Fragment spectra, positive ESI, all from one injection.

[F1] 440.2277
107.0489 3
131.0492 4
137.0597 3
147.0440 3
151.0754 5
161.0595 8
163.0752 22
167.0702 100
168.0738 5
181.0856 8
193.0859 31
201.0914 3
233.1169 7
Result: [M+NH4]+ of C22H30O8; best candidate, uncertain: 5,5'-Dimethoxysecoisolariciresinol, COc1cc(CC(CO)C(CO)Cc2cc(OC)c(O)c(OC)c2)cc(OC)c1O. Class: Dibenzylbutane lignans. RT = 8.9 min.
Assigned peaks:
- 131.0492 C9H7O+
- 151.0754 C9H11O2+
- 161.0595 C10H9O2+
- 163.0752 C10H11O2+
- 167.0702 C9H11O3+
- 181.0856 C10H13O3+
- 193.0859 C11H13O3+
- 233.1169 C14H17O3+
Possible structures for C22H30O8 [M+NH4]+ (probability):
- 5,5'-Dimethoxysecoisolariciresinol, COc1cc(CC(CO)C(CO)Cc2cc(OC)c(O)c(OC)c2)cc(OC)c1O 53%
- not listed 47%

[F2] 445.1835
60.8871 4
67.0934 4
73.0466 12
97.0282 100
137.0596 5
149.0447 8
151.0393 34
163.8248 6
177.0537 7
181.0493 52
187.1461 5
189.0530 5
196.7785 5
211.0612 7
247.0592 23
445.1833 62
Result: Tentative composition C22H30NaO8+. A better scan would help confirm this. RT = 9.0 min.
Assigned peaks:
- 97.0282 C5H5O2+
- 137.0596 C8H9O2+
- 149.0447 C5H9O5+
- 151.0393 C8H7O3+
- 177.0537 C10H9O3+
- 181.0493 C9H9O4+
- 247.0592 C13H11O5+
- 445.1833 precursor

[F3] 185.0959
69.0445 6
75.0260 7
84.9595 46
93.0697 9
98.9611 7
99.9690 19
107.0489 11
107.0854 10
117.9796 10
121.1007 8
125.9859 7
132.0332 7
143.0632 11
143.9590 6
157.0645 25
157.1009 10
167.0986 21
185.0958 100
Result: Tentative composition C13H13O+. RT = 9.0 min

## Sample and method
The study covers: Aspergillaceae sp., Meruliaceae sp.
Mass spectrometer: Q Exactive Plus
Extract: 50/50 methanol/water
Material: unwetted wood shavings
Project: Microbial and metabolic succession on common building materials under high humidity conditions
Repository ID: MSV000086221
